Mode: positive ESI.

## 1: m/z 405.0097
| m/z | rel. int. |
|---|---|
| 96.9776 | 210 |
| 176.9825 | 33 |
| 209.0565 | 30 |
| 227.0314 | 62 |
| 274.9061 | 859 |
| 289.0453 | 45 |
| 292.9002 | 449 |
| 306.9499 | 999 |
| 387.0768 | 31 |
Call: Reads as inorganic or metal-containing ion. RT = 148 s

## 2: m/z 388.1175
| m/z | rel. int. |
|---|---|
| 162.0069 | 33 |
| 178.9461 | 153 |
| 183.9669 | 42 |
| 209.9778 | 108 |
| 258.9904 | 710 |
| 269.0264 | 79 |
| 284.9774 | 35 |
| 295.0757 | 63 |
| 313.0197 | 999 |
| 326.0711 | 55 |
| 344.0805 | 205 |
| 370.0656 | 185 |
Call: Ion formula C15H22N3O7S+; adduct and structure open. This scan alone may not settle the call. Some main peaks are unassigned, so the spectrum may be mixed. RT = 149 s

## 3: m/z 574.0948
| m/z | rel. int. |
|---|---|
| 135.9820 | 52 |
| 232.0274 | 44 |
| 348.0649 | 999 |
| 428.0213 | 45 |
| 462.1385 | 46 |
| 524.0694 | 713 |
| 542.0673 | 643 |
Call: Ion formula C16H26N5O14P2+; adduct and structure open. This scan alone may not settle the call. RT = 149 s

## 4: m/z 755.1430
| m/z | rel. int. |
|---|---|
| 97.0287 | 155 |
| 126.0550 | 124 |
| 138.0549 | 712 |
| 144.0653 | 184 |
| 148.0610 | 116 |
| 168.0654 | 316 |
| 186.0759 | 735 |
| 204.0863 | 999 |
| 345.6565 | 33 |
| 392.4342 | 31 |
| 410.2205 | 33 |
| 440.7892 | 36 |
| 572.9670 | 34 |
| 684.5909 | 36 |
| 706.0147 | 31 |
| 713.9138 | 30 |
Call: By mass alone: 144.0653 C6H10NO3+, 138.0549 C7H8NO2+, 126.0550 C6H8NO2+, 97.0287 C5H5O2+. No confident formula. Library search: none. RT = 152 s

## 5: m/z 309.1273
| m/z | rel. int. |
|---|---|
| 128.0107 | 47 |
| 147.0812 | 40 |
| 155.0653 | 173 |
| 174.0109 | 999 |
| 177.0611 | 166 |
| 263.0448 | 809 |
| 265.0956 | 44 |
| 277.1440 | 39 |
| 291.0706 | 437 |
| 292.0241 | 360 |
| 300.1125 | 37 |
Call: Ion formula C15H21N2O3S+; adduct and structure open. This scan alone may not settle the call. Some main peaks are unassigned, so the spectrum may be mixed. RT = 163 s

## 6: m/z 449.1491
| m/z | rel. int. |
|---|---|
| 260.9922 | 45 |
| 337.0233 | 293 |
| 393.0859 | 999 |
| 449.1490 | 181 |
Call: Ion formula probably C19H31O8P2+. This scan alone may not settle the call. RT = 164 s.
Assigned peaks: 449.1490: precursor; 393.0859: C15H23O8P2+ loss of C4H8; 337.0233: C11H15O8P2+ loss of C8H16; 260.9922: C5H11O8P2+ loss of C14H20
Candidates for C19H30O8P2 [M+H]+, with the chance of each: 32% CC(C)(C)c1ccc(OP2(=O)OCC3(COP(=O)(O)OC3)CO2)c(C(C)(C)C)c1; 68% none of these

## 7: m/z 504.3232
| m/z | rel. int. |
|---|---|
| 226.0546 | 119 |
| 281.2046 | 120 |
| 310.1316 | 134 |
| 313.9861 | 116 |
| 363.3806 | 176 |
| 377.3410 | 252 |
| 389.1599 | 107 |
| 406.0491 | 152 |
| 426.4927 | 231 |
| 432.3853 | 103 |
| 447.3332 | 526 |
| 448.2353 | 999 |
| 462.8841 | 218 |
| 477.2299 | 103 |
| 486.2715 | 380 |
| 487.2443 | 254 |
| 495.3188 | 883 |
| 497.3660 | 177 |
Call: Ion formula probably C29H47NO4P+. This scan alone may not settle the call. RT = 170 s

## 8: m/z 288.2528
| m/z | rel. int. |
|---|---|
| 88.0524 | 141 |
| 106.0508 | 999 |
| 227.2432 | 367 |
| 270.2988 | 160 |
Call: C16H34NO3+; most likely C16H33NO3 as [M+H]+. No structure assigned. This scan alone may not settle the call. RT = 180 s.
Assigned peaks: 106.0508: C3H8NO3+ loss of C13H26
Candidates for C16H33NO3 [M+H]+, with the chance of each: 27% Lauryl diethanolamide, CCCCCCCCCCCC(=O)N(CCO)CCO; 73% none of these

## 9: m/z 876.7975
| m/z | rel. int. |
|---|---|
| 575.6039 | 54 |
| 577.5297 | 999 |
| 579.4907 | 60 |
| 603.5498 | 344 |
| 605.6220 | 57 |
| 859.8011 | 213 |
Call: Ion formula C55H106NO6+; adduct and structure open. This scan alone may not settle the call. RT = 181 s

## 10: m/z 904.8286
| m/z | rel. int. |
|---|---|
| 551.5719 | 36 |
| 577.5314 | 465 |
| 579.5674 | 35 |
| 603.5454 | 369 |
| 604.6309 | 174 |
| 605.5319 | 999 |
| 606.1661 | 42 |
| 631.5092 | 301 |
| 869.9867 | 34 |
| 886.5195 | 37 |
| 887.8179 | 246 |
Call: Ion formula C57H110NO6+; adduct and structure open. This scan alone may not settle the call. RT = 183 s

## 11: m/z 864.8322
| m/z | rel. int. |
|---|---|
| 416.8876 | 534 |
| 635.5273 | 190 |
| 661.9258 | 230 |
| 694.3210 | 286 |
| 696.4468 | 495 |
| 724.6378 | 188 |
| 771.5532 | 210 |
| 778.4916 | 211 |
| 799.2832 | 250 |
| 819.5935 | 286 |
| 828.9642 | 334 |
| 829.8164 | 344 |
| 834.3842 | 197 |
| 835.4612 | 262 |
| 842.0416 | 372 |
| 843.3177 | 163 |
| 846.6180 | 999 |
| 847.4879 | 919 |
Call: Ion formula probably C55H108NO5+. What was isolated is the M+2 isotope of that ion. RT = 188 s

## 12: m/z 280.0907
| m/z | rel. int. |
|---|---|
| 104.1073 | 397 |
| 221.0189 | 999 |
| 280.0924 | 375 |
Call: [M+Na]+ of C8H20NO6P, probably Glycero-3-phosphocholine, C[N+](C)(C)CCOP(=O)([O-])OCC(O)CO. RT = 191 s.
Assigned peaks: 280.0924: precursor; 221.0189: C5H11NaO6P+ (*CCOP(=O)([O-])OCC(O)CO); 104.1073: C5H14NO+ choline
Candidates for C8H20NO6P [M+Na]+, with the chance of each: 73% Glycero-3-phosphocholine, C[N+](C)(C)CCOP(=O)([O-])OCC(O)CO; 7% beta-glycerylphosphocholine, C[N+](C)(C)CCOP(=O)([O-])OC(CO)CO; 20% none of these

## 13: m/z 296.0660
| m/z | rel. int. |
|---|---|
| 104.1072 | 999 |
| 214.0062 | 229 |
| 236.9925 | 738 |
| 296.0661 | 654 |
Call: [M+K]+ of C8H20NO6P, probably Glycero-3-phosphocholine, C[N+](C)(C)CCOP(=O)([O-])OCC(O)CO. RT = 193 s.
Assigned peaks: 296.0661: precursor; 236.9925: C5H11KO6P+ (*CCOP(=O)([O-])OCC(O)CO); 104.1072: C5H14NO+ choline
Candidates for C8H20NO6P [M+K]+, with the chance of each: 74% Glycero-3-phosphocholine, C[N+](C)(C)CCOP(=O)([O-])OCC(O)CO; 26% none of these

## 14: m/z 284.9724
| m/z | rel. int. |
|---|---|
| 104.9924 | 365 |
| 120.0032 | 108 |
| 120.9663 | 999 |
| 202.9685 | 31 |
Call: Reads as inorganic or metal-containing ion. RT = 194 s

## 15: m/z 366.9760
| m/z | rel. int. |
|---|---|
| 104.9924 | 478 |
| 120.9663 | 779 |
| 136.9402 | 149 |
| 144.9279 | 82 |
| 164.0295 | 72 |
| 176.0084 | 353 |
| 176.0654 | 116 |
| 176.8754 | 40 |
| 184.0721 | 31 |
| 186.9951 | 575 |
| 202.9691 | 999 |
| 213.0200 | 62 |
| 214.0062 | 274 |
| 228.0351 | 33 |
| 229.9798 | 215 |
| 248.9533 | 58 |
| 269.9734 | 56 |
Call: Reads as salt cluster ion (C6H12O10PNa4+). RT = 195 s

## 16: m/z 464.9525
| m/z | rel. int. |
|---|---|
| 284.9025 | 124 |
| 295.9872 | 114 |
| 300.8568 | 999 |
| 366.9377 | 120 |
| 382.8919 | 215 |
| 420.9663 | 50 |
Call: Reads as inorganic or metal-containing ion. RT = 196 s

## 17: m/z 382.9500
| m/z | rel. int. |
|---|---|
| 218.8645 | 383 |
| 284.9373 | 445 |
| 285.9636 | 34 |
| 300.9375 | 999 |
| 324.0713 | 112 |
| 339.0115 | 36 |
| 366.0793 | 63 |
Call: Reads as inorganic or metal-containing ion. RT = 196 s

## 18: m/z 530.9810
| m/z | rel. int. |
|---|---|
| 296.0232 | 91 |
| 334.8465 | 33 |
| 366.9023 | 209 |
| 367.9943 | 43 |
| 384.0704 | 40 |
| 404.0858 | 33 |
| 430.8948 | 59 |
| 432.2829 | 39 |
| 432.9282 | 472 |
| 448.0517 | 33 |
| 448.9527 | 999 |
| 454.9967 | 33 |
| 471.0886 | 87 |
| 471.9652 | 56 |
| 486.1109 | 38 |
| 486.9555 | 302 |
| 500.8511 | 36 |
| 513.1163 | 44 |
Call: Reads as inorganic or metal-containing ion. This scan alone may not settle the call. RT = 197 s

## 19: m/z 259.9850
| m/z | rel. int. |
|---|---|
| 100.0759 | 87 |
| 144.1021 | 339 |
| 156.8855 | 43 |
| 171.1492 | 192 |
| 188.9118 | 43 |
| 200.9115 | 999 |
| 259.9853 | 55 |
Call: Precursor loses C3H9N to 200.9115. No confident formula. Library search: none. RT = 202 s

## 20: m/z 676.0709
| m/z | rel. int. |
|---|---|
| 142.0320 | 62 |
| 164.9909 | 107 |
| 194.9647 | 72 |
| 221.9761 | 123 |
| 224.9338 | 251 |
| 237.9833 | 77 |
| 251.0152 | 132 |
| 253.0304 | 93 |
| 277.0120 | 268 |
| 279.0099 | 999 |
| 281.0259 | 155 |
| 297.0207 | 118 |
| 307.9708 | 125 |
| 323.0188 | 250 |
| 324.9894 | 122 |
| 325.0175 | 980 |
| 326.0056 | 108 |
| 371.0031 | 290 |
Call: No confident formula. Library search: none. RT = 203 s

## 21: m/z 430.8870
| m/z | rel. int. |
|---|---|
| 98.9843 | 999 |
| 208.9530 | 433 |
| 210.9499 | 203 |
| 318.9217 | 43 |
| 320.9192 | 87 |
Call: Reads as inorganic or metal-containing ion. RT = 206 s

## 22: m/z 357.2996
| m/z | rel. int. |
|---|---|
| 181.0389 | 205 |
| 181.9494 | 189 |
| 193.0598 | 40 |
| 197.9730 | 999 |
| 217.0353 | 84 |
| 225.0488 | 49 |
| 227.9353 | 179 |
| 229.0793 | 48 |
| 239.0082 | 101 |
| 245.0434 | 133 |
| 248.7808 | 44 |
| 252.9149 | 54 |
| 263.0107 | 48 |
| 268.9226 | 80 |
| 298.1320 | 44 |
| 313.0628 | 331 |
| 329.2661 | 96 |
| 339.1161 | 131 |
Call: Ion formula probably C21H41O4+. This scan alone may not settle the call. Some main peaks are unassigned, so the spectrum may be mixed. RT = 216 s

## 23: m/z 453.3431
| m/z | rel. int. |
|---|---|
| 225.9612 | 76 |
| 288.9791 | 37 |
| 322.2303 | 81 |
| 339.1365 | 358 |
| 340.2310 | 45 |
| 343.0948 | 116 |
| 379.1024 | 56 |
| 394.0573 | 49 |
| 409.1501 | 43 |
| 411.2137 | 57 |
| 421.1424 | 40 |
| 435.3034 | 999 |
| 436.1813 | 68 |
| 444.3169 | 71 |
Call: Ion formula C24H45N4O4+; adduct and structure open. This scan alone may not settle the call. Some main peaks are unassigned, so the spectrum may be mixed. RT = 231 s

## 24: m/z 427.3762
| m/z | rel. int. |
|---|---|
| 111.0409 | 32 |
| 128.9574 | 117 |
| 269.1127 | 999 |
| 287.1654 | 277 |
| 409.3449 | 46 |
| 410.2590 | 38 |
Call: Ion formula probably C26H51O4+. This scan alone may not settle the call. Some main peaks are unassigned, so the spectrum may be mixed. RT = 237 s

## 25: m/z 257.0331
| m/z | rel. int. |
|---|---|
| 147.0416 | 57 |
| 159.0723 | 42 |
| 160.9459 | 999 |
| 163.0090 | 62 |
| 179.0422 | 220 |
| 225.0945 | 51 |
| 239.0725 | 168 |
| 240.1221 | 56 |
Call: Ion formula C7H15O6P2+; adduct and structure open. This scan alone may not settle the call. Some main peaks are unassigned, so the spectrum may be mixed. RT = 238 s

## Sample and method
Sample origin: Homo sapiens
MS platform: LTQ Orbitrap Velos
Sample metadata: material: cultured lung cells, lipid extract; time: 36 h; extract: MPLEx chloroform/methanol, organic phase (lipids); treatment: mock infection; method: lipidomics LC-MS/MS, positive mode, C18 column, LTQ Orbitrap Velos; strain: Calu-3
Study: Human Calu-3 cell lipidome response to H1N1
